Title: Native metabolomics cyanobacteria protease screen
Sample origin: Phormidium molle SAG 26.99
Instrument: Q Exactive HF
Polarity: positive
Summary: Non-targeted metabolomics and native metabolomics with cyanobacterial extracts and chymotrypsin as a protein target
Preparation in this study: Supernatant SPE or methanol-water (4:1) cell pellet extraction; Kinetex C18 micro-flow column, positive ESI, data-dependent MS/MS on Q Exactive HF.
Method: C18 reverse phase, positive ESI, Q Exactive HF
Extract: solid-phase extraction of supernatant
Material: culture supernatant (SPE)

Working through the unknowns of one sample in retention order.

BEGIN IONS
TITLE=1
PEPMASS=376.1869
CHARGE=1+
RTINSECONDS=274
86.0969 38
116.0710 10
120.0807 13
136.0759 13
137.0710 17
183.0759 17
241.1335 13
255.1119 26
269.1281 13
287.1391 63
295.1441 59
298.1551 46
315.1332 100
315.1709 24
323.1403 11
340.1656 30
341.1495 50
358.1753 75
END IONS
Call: Precursor loses H2O + NH3 to 341.1495, 2 H2O to 340.1656. Ion formula C19H26N3O5+; adduct and structure open. Another ion of the same compound would help confirm this. Confidence 0.93.

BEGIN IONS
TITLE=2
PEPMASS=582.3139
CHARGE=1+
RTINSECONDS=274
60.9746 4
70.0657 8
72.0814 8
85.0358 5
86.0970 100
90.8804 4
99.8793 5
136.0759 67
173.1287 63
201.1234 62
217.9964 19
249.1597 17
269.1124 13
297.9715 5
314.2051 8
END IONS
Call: Low-mass fragments fit 173.1287 C8H17N2O2+, 136.0759 C8H10NO+, 86.0970 C5H12N+, 72.0814 C4H10N+, 70.0657 C4H8N+. No formula scored well. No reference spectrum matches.

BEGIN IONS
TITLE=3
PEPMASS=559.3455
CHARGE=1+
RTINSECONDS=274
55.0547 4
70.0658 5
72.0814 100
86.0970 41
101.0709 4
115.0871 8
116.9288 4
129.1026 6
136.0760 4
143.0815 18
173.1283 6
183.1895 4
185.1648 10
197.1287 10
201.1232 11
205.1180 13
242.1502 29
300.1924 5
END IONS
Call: Ion formula probably C25H47N6O8+. The call may need more than this one scan. Confidence 0.65.

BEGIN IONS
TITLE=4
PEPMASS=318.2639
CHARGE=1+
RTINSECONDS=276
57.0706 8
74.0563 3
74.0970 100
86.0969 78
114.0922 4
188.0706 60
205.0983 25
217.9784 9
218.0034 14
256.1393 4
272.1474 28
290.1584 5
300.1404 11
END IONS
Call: Fragments: 114.0922 C6H12NO+, 86.0969 C5H12N+, 74.0970 C4H12N+, 57.0706 C4H9+. Ion formula probably C17H36NO4+. Confidence 0.62.

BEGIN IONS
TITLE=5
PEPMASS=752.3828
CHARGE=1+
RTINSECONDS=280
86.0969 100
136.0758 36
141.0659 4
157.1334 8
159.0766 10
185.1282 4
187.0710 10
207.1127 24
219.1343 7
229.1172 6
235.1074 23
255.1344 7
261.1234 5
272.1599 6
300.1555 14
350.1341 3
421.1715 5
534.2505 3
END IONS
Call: Low-mass fragments fit 159.0766 C6H11N2O3+, 136.0758 C8H10NO+, 86.0969 C5H12N+. No formula scored well. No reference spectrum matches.

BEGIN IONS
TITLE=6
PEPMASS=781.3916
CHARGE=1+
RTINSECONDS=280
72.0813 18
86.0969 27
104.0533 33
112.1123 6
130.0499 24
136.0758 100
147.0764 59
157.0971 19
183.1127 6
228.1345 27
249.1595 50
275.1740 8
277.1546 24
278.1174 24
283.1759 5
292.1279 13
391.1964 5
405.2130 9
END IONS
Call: Peaks explained: 147.0764 C5H11N2O3+, 136.0758 C8H10NO+. Ion formula probably C35H57N8O10S+. Confidence 0.56.
Candidates for C35H56N8O10S [M+H]+, with the chance of each: CCCC(NC(=O)C(CCC(N)=O)NC(=O)C(CCC(N)=O)NC(=O)C(CCSC)NC(=O)C(NC(=O)C(N)Cc1ccc(O)cc1)C(C)CC)C(=O)O (in silico) 11% | CSCCC(N)C(=O)NC(CC(C)C)C(=O)NC(CCC(N)=O)C(=O)NC(Cc1ccc(O)cc1)C(=O)NC(CC(C)C)C(=O)NC(CC(N)=O)C(=O)O 5% | other 84%

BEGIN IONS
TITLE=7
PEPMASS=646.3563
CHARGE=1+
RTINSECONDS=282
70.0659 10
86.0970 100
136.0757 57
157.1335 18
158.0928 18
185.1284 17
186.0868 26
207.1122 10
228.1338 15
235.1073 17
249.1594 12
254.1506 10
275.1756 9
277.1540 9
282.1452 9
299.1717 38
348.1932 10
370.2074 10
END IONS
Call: Low-mass fragments fit 158.0928 C6H12N3O2+, 136.0757 C8H10NO+, 86.0970 C5H12N+. No formula scored well. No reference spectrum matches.

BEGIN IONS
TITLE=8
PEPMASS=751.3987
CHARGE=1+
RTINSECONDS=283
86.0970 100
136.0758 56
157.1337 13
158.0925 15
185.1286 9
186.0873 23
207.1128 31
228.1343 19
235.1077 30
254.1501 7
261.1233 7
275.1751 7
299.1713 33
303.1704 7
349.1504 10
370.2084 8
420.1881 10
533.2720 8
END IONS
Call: Low-mass fragments fit 158.0925 C6H12N3O2+, 157.1337 C8H17N2O+, 136.0758 C8H10NO+, 86.0970 C5H12N+. No formula scored well. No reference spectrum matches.

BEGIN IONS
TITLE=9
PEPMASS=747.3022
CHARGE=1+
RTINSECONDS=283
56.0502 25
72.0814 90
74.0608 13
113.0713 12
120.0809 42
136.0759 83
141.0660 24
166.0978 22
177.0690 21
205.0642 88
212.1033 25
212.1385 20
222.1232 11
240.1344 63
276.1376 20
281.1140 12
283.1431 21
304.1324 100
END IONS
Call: Low-mass fragments fit 166.0978 C8H12N3O+, 141.0660 C6H9N2O2+, 136.0759 C8H10NO+, 120.0809 C8H10N+, 113.0713 C5H9N2O+, 72.0814 C4H10N+. No formula scored well. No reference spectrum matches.

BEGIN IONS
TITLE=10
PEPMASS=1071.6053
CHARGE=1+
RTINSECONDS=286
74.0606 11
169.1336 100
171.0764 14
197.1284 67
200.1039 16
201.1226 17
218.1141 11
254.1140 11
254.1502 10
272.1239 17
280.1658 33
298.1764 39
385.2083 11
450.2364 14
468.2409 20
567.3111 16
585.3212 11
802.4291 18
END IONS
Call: Low-mass fragments fit 171.0764 C7H11N2O3+, 169.1336 C9H17N2O+, 74.0606 C3H8NO+. No formula scored well. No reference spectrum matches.

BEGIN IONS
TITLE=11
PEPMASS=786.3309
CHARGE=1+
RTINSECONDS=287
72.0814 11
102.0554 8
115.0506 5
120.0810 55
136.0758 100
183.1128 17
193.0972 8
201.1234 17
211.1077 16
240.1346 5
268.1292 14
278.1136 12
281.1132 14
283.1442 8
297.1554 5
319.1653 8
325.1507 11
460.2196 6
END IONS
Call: Low-mass fragments fit 136.0758 C8H10NO+, 120.0810 C8H10N+, 115.0506 C4H7N2O2+, 102.0554 C4H8NO2+, 72.0814 C4H10N+. No formula scored well. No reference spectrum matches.

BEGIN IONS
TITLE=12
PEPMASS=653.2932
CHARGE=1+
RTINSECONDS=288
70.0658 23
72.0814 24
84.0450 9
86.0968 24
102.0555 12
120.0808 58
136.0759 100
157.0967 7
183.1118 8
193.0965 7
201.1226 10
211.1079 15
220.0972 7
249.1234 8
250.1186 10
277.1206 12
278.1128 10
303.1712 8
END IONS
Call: Main product ions: 211.1079 C10H15N2O3+, 136.0759 C8H10NO+, 120.0808 C8H10N+, 86.0968 C5H12N+, 72.0814 C4H10N+, 70.0658 C4H8N+. Ion formula probably C32H41N6O9+. Confidence 0.54.

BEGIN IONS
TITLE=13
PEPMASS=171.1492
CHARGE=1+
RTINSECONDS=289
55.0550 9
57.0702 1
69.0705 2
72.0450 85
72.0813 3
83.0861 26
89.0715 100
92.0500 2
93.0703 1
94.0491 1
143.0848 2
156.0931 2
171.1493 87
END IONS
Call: Fragment formulas: 89.0715 C3H9N2O+, 72.0450 C3H6NO+. Ion C9H19N2O+, likely [M+H]+ of C9H18N2O; structure open. Confidence 0.90.
Candidates for C9H18N2O [M+H]+, with the chance of each: 3-Cyclohexyl-1,1-dimethylurea, CN(C)C(=O)NC1CCCCC1 28% | other 72%

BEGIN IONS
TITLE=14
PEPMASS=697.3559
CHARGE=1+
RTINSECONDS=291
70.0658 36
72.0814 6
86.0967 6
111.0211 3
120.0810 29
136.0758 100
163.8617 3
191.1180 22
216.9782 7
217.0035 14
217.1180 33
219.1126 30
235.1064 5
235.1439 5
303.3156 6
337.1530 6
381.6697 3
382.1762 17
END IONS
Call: Ion formula probably C35H49N6O9+. The call may need more than this one scan. Confidence 0.55.

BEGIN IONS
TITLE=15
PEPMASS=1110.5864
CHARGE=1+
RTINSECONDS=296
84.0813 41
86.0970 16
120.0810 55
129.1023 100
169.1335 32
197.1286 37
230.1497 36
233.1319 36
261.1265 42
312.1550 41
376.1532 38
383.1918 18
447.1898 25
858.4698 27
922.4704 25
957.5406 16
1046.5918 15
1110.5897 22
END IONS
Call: Low-mass fragments fit 169.1335 C9H17N2O+, 129.1023 C6H13N2O+, 120.0810 C8H10N+, 86.0970 C5H12N+, 84.0813 C5H10N+. No formula scored well. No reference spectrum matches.

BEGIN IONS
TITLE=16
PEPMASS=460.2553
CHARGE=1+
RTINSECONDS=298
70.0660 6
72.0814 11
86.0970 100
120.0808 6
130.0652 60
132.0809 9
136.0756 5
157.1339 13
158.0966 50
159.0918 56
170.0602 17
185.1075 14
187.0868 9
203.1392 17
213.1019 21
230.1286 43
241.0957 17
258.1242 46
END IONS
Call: Fragment formulas: 258.1242 C14H16N3O2+, 230.1286 C13H16N3O+, 159.0918 C10H11N2+, 158.0966 C11H12N+, 130.0652 C9H8N+, 86.0970 C5H12N+. Ion C23H34N5O5+, likely [M+H]+ of C23H33N5O5; structure open. Confidence 0.77.

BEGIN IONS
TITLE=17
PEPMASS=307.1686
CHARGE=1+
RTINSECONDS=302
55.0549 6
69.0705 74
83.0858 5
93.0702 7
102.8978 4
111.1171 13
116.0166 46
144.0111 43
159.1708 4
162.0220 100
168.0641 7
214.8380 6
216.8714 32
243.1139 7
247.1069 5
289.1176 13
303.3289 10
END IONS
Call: Fragment formulas: 162.0220 C5H8NO3S+, 116.0166 C4H6NOS+, 69.0705 C5H9+. Ion formula probably C13H27N2O4S+. Confidence 0.73.

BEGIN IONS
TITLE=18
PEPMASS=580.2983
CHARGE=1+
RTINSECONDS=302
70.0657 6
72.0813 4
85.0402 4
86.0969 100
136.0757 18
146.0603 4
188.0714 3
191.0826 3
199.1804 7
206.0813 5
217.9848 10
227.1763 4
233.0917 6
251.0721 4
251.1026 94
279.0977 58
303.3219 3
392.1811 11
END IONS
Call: Low-mass fragments fit 136.0757 C8H10NO+, 86.0969 C5H12N+, 70.0657 C4H8N+. No formula scored well. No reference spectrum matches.

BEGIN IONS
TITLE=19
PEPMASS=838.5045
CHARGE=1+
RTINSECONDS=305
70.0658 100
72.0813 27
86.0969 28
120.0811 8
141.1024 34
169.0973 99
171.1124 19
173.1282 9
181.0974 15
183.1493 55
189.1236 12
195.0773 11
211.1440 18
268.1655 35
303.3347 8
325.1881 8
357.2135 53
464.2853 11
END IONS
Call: Low-mass fragments fit 169.0973 C8H13N2O2+, 141.1024 C7H13N2O+, 120.0811 C8H10N+, 86.0969 C5H12N+, 72.0813 C4H10N+, 70.0658 C4H8N+. No formula scored well. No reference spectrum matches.

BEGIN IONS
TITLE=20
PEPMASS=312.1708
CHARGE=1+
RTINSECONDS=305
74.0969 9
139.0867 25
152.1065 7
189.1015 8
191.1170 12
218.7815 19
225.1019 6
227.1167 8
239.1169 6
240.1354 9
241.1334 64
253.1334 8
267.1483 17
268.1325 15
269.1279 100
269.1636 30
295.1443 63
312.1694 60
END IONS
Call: Precursor loses NH3 to 295.1443. Low-mass fragments fit 139.0867 C7H11N2O+, 74.0969 C4H12N+. No formula scored well. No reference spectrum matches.

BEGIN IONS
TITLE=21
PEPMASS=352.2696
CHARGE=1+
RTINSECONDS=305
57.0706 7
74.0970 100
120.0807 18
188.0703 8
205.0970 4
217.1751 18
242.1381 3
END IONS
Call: Low-mass fragments fit 120.0807 C8H10N+, 74.0970 C4H12N+. Formula candidates: C17H38NO6+ (score 0.55, explains 52%). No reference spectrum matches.

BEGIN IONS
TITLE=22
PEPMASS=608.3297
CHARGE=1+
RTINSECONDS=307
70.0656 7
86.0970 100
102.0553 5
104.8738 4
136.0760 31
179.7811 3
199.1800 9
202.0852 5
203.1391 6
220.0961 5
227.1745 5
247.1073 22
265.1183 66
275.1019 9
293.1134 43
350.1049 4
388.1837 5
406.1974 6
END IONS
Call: Low-mass fragments fit 136.0760 C8H10NO+, 86.0970 C5H12N+, 70.0656 C4H8N+. No formula scored well. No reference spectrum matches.

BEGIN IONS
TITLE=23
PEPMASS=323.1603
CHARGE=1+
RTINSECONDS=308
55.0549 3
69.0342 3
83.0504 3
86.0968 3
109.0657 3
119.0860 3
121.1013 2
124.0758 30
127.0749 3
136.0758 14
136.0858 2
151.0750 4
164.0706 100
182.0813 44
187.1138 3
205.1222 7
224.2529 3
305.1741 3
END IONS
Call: Peaks explained: 205.1222 C13H17O2+, 182.0813 C9H12NO3+, 164.0706 C9H10NO2+, 136.0758 C8H10NO+, 124.0758 C7H10NO+. Ion formula probably C16H23N2O5+. Confidence 0.51.

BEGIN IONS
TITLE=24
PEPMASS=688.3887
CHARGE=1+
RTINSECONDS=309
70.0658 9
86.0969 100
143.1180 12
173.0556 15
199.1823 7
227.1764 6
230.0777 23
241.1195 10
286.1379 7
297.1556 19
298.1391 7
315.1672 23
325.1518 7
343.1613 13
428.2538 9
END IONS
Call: Low-mass fragments fit 143.1180 C7H15N2O+, 86.0969 C5H12N+. No formula scored well. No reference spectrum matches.

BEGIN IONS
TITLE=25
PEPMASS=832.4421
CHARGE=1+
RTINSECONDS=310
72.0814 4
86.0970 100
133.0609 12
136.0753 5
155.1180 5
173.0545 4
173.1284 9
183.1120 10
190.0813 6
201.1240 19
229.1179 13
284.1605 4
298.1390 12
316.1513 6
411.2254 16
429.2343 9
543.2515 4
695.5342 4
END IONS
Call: Low-mass fragments fit 155.1180 C8H15N2O+, 86.0970 C5H12N+. No formula scored well. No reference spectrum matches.
